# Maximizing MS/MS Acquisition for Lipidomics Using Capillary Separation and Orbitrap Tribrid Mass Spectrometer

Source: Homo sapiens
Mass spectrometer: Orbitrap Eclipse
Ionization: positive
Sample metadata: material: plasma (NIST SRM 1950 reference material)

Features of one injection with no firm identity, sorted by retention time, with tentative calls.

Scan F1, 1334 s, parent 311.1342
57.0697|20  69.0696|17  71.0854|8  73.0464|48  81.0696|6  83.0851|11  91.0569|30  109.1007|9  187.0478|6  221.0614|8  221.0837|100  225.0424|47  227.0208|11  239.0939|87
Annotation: Reads as siloxane background ion. (p = 0.95)

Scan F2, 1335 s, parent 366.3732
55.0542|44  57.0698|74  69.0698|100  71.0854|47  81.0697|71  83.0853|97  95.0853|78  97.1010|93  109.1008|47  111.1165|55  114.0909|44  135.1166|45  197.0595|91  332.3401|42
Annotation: Likely formula C24H47NO ([M+H]+, ion C24H48NO+). Likely class: Fatty Acyls. (p = 0.89).
Peak assignments: 135.1166 C10H15+; 114.0909 C6H12NO+; 111.1165 C8H15+; 109.1008 C8H13+; 97.1010 C7H13+; 95.0853 C7H11+; 83.0853 C6H11+; 81.0697 C6H9+; 71.0854 C5H11+; 69.0698 C5H9+; 57.0698 C4H9+; 55.0542 C4H7+

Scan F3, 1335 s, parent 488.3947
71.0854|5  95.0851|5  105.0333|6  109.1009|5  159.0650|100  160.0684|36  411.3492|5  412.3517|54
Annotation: Ion formula probably C27H54NO6+.
Peak assignments: 159.0650 C7H11O4+; 109.1009 C8H13+; 105.0333 C7H5O+; 95.0851 C7H11+; 71.0854 C5H11+
